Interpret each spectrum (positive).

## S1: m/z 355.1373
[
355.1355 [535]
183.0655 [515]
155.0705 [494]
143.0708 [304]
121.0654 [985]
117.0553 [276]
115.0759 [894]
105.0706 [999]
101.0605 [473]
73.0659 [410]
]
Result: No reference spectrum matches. No confident formula. Fragments with one fitting formula: 121.0654 C8H9O+, 117.0553 C5H9O3+, 115.0759 C6H11O2+, 105.0706 C8H9+, 101.0605 C5H9O2+, 73.0659 C4H9O+. Eluted at 6.6 min.

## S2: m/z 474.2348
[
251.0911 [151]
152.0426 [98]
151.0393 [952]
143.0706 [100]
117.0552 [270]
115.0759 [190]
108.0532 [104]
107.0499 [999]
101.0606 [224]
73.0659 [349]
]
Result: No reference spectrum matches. Formula candidates: C22H36NO10+ 0.19. Fragments with one fitting formula: 117.0552 C5H9O3+, 115.0759 C6H11O2+, 107.0499 C7H7O+, 101.0606 C5H9O2+, 73.0659 C4H9O+. Eluted at 6.6 min.

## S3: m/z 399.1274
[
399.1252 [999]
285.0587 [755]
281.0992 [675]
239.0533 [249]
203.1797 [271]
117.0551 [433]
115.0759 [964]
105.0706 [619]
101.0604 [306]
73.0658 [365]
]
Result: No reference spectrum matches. No confident formula. Fragments with one fitting formula: 117.0551 C5H9O3+, 115.0759 C6H11O2+, 105.0706 C8H9+, 101.0604 C5H9O2+, 73.0658 C4H9O+. Eluted at 6.6 min.

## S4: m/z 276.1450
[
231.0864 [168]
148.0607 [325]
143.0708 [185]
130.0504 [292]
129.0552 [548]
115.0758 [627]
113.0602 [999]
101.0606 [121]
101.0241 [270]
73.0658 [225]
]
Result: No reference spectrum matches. Formula candidates: C12H22NO6+ 0.67. If C12H22NO6+: assigned ions: 231.0864 C10H15O6+, 129.0552 C6H9O3+, 115.0758 C6H11O2+, 113.0602 C6H9O2+, 101.0606 C5H9O2+, 101.0241 C4H5O3+, 73.0658 C4H9O+. Precursor loses C8H13NO5 to 73.0658. Eluted at 6.6 min.

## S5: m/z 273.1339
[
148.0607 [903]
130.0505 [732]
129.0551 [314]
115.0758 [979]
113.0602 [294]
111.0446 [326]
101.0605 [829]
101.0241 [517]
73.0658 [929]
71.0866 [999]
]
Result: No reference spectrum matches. No confident formula. Fragments with one fitting formula: 115.0758 C6H11O2+, 111.0446 C6H7O2+, 101.0605 C5H9O2+, 101.0241 C4H5O3+, 73.0658 C4H9O+, 71.0866 C5H11+. Eluted at 6.6 min.

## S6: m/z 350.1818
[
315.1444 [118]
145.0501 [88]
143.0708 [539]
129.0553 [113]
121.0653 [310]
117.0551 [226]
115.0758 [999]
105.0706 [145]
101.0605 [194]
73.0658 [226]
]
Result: Ion C15H28NO8+, likely [M+NH4]+ of C15H24O8; structure open. Estimated probability 0.84. Eluted at 6.6 min.
Annotated peaks: 73.0658 C4H9O+ | 101.0605 C5H9O2+ | 105.0706 C8H9+ | 115.0758 C6H11O2+ | 117.0551 C5H9O3+ | 121.0653 C8H9O+ | 129.0553 C6H9O3+ | 145.0501 C6H9O4+ | 315.1444 C15H23O7+ (H2O + NH3 lost)

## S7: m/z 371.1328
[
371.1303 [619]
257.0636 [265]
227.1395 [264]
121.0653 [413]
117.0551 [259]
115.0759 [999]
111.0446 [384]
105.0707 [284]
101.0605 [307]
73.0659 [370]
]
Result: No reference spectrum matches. No confident formula. Fragments with one fitting formula: 117.0551 C5H9O3+, 115.0759 C6H11O2+, 111.0446 C6H7O2+, 105.0707 C8H9+, 101.0605 C5H9O2+, 73.0659 C4H9O+. Eluted at 6.6 min.

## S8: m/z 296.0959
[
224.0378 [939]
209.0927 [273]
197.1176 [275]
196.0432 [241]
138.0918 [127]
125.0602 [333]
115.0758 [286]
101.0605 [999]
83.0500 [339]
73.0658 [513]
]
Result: Reads as metal adduct ion. Estimated probability 0.52. Eluted at 6.6 min.

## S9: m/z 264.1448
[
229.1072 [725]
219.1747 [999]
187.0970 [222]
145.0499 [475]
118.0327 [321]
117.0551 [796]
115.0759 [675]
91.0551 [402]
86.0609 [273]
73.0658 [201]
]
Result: Composition C11H22NO6+; not identified further. Estimated probability 0.95. Eluted at 6.6 min.
Annotated peaks: 73.0658 C4H9O+ | 91.0551 C7H7+ | 115.0759 C6H11O2+ | 117.0551 C5H9O3+ | 145.0499 C6H9O4+ | 187.0970 C9H15O4+ (C2H7NO2 lost) | 229.1072 C11H17O5+ (H2O + NH3 lost)

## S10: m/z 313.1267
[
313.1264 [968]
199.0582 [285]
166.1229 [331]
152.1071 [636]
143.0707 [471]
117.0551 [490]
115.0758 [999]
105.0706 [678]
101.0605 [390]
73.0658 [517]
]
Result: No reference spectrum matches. No confident formula. Fragments with one fitting formula: 117.0551 C5H9O3+, 115.0758 C6H11O2+, 105.0706 C8H9+, 101.0605 C5H9O2+, 73.0658 C4H9O+. Eluted at 6.6 min.

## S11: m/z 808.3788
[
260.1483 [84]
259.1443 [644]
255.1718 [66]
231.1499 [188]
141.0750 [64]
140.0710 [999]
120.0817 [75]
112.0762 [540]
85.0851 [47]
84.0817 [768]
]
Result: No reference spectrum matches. No confident formula. Fragments with one fitting formula: 120.0817 C8H10N+, 112.0762 C6H10NO+, 84.0817 C5H10N+. Eluted at 6.6 min.

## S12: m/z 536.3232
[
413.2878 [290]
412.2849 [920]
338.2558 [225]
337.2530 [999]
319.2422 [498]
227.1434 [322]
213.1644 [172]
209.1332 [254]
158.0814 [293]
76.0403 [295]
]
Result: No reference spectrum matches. No confident formula. Fragments with one fitting formula: 76.0403 C2H6NO2+. Eluted at 6.6 min.

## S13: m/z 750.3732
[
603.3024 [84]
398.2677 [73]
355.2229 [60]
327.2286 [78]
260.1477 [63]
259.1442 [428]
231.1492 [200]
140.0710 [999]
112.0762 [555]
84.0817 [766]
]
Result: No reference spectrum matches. No confident formula. Fragments with one fitting formula: 112.0762 C6H10NO+, 84.0817 C5H10N+. Eluted at 6.7 min.

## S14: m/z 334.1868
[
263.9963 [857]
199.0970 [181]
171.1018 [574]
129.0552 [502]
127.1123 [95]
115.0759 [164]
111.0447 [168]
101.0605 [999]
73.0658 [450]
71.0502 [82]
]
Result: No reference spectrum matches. No confident formula. Fragments with one fitting formula: 129.0552 C6H9O3+, 127.1123 C8H15O+, 115.0759 C6H11O2+, 111.0447 C6H7O2+, 101.0605 C5H9O2+, 73.0658 C4H9O+, 71.0502 C4H7O+. Eluted at 6.7 min.

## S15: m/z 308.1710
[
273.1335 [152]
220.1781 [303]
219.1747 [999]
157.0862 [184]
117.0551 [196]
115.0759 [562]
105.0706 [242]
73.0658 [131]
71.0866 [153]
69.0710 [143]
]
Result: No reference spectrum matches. No confident formula. Fragments with one fitting formula: 117.0551 C5H9O3+, 115.0759 C6H11O2+, 105.0706 C8H9+, 73.0658 C4H9O+, 71.0866 C5H11+, 69.0710 C5H9+. Eluted at 6.7 min.

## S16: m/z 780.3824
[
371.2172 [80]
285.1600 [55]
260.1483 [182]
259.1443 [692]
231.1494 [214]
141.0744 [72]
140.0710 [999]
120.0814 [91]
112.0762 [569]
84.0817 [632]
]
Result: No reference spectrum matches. No confident formula. Fragments with one fitting formula: 120.0814 C8H10N+, 112.0762 C6H10NO+, 84.0817 C5H10N+. Eluted at 6.7 min.

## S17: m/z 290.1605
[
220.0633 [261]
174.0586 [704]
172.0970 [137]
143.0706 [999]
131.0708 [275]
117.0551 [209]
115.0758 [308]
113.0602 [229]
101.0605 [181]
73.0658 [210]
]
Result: Ion C13H24NO6+, likely [M+NH4]+ of C13H20O6; structure open. Estimated probability 0.77. Eluted at 6.7 min.
Annotated peaks: 73.0658 C4H9O+ | 101.0605 C5H9O2+ | 113.0602 C6H9O2+ | 115.0758 C6H11O2+ | 117.0551 C5H9O3+ | 131.0708 C6H11O3+ | 172.0970 C8H14NO3+

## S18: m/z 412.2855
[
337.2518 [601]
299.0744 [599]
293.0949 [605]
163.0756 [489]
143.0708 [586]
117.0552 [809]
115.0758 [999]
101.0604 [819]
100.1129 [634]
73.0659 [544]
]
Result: Ion formula probably C26H38NO3+. Another ion of the same compound would help confirm this. Estimated probability 0.61. Eluted at 6.8 min.
Annotated peaks: 73.0659 C4H9O+ | 100.1129 C6H14N+ | 101.0604 C5H9O2+ | 115.0758 C6H11O2+ | 117.0552 C5H9O3+ | 163.0756 C10H11O2+

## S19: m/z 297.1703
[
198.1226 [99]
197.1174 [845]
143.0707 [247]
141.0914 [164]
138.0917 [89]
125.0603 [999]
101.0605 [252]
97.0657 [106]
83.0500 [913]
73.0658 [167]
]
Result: Ion formula probably C16H25O5+. This spectrum alone may not be enough to confirm it. Estimated probability 0.50. Eluted at 6.8 min.
Annotated peaks: 73.0658 C4H9O+ | 83.0500 C5H7O+ | 97.0657 C6H9O+ | 101.0605 C5H9O2+ | 125.0603 C7H9O2+ | 141.0914 C8H13O2+ | 197.1174 C11H17O3+

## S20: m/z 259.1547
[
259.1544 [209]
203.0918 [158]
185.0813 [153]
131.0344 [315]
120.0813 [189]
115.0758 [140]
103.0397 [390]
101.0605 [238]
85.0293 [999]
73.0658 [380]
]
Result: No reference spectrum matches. Formula candidates: C13H23O5+ 0.46. Fragments with one fitting formula: 120.0813 C8H10N+, 115.0758 C6H11O2+, 103.0397 C4H7O3+, 101.0605 C5H9O2+, 85.0293 C4H5O2+, 73.0658 C4H9O+. Eluted at 6.8 min.

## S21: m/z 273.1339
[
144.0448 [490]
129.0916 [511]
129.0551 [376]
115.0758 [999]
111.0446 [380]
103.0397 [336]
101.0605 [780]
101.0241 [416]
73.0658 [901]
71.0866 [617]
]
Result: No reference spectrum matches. Formula candidates: C13H21O6+ 0.47; C14H17N4O2+ 0.16. Fragments with one fitting formula: 129.0916 C7H13O2+, 111.0446 C6H7O2+, 103.0397 C4H7O3+, 101.0605 C5H9O2+, 101.0241 C4H5O3+, 73.0658 C4H9O+, 71.0866 C5H11+. Eluted at 6.8 min.

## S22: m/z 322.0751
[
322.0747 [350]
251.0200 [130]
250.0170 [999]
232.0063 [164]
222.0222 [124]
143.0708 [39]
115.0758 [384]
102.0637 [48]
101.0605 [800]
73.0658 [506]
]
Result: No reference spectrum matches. Formula candidates: C15H16NO5S+ 0.58. Top candidate: [M+H]+ of C15H15NO5S. If C15H16NO5S+: assigned ions: 250.0170 C11H8NO4S+, 232.0063 C11H6NO3S+, 222.0222 C10H8NO3S+, 115.0758 C6H11O2+, 101.0605 C5H9O2+, 73.0658 C4H9O+. Eluted at 6.8 min.

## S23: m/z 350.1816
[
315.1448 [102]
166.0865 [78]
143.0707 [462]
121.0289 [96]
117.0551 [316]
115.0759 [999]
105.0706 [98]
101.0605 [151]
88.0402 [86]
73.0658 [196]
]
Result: Ion C15H28NO8+, likely [M+NH4]+ of C15H24O8; structure open. Estimated probability 0.85. Eluted at 6.8 min.
Annotated peaks: 73.0658 C4H9O+ | 101.0605 C5H9O2+ | 105.0706 C8H9+ | 115.0759 C6H11O2+ | 117.0551 C5H9O3+ | 121.0289 C7H5O2+ | 166.0865 C9H12NO2+ | 315.1448 C15H23O7+ (H2O + NH3 lost)

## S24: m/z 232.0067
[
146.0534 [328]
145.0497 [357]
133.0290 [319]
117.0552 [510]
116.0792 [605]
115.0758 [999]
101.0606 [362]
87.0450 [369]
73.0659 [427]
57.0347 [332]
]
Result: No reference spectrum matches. No confident formula. Eluted at 6.8 min.

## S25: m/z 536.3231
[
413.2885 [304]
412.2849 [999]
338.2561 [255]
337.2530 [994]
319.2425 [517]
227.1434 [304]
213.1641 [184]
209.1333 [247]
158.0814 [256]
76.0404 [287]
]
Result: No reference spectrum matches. No confident formula. Fragments with one fitting formula: 76.0404 C2H6NO2+. Eluted at 6.8 min.

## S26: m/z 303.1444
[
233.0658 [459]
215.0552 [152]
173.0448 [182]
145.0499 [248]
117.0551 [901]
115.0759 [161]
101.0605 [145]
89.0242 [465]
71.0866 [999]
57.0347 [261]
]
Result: Ion C14H23O7+, likely [M+H]+ of C14H22O7; structure open. This scan alone may not settle the call. Estimated probability 0.71. Eluted at 6.8 min.
Annotated peaks: 57.0347 C3H5O+ | 71.0866 C5H11+ | 89.0242 C3H5O3+ | 101.0605 C5H9O2+ | 115.0759 C6H11O2+ | 117.0551 C5H9O3+ | 145.0499 C6H9O4+ | 173.0448 C7H9O5+ | 215.0552 C9H11O6+ (C5H12O lost) | 233.0658 C9H13O7+ (C5H10 lost)

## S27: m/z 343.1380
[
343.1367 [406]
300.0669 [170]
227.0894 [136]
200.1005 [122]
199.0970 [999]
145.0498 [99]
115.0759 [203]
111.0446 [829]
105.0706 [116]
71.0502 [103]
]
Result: Ion formula probably C16H23O8+. Estimated probability 0.84. Eluted at 6.8 min.
Annotated peaks: 71.0502 C4H7O+ | 105.0706 C8H9+ | 111.0446 C6H7O2+ | 115.0759 C6H11O2+ | 145.0498 C6H9O4+ | 199.0970 C10H15O4+ | 343.1367 C16H23O8+ (precursor)

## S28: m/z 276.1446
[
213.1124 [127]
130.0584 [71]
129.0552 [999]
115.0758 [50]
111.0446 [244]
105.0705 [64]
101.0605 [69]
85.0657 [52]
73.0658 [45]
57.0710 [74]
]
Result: Ion formula probably C12H22NO6+. This spectrum alone may not be enough to confirm it. Estimated probability 0.65. Eluted at 6.9 min.
Annotated peaks: 57.0710 C4H9+ | 73.0658 C4H9O+ | 85.0657 C5H9O+ | 101.0605 C5H9O2+ | 105.0705 C8H9+ | 111.0446 C6H7O2+ | 115.0758 C6H11O2+ | 129.0552 C6H9O3+ | 213.1124 C11H17O4+ (CH5NO2 lost)

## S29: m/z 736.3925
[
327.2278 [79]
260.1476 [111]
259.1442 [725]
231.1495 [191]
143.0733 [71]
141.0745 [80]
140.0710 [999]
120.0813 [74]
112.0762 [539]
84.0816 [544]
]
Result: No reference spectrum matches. No confident formula. Fragments with one fitting formula: 120.0813 C8H10N+, 112.0762 C6H10NO+, 84.0816 C5H10N+. Eluted at 6.9 min.

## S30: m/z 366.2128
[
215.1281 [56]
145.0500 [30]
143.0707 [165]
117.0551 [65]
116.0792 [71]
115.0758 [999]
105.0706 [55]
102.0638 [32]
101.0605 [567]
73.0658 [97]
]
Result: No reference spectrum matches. Formula candidates: C16H32NO8+ 0.72. Top candidate: [M+NH4]+ of C16H28O8. If C16H32NO8+: fragments: 215.1281 C11H19O4+, 117.0551 C5H9O3+, 115.0758 C6H11O2+, 105.0706 C8H9+, 101.0605 C5H9O2+, 73.0658 C4H9O+. Eluted at 6.9 min.

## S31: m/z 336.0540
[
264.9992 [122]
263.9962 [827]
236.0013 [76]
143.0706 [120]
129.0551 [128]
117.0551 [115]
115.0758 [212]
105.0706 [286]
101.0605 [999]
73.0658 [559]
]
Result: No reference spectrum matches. Formula candidates: C9H15NNaO11+ 0.26; C15H14NO6S+ 0.24. Fragments with one fitting formula: 117.0551 C5H9O3+, 105.0706 C8H9+, 101.0605 C5H9O2+, 73.0658 C4H9O+. Eluted at 6.9 min.

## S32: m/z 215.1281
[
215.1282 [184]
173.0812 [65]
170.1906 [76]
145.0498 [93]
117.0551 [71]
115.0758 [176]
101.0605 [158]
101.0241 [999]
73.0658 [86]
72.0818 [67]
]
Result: Ion formula probably C11H19O4+. This spectrum alone may not be enough to confirm it. Estimated probability 0.79. Eluted at 6.9 min.
Annotated peaks: 73.0658 C4H9O+ | 101.0241 C4H5O3+ | 101.0605 C5H9O2+ | 115.0758 C6H11O2+ | 117.0551 C5H9O3+ (C6H10O lost) | 145.0498 C6H9O4+ (C5H10 lost) | 173.0812 C8H13O4+ (C3H6 lost) | 215.1282 C11H19O4+ (precursor)

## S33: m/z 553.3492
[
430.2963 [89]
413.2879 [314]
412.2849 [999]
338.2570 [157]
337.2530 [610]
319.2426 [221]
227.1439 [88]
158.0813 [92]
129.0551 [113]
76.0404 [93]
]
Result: Ion formula probably C29H49N2O8+. Eluted at 6.9 min.

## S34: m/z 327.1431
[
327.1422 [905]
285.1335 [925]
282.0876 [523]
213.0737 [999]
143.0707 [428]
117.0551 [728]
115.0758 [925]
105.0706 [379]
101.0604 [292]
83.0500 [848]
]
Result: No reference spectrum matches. No confident formula. Precursor loses C2H2O to 285.1335, C2H7N to 282.0876. Fragments with one fitting formula: 117.0551 C5H9O3+, 105.0706 C8H9+, 101.0604 C5H9O2+, 83.0500 C5H7O+. Eluted at 6.9 min.

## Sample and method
Organism or sample type: Fusarium fujikuroi
Acquired on: Q Exactive
This injection: medium: high-nitrogen ICI medium (60 mM NH4NO3); material: culture extract; treatment: unconditioned medium control
Study: Fusarium
Repository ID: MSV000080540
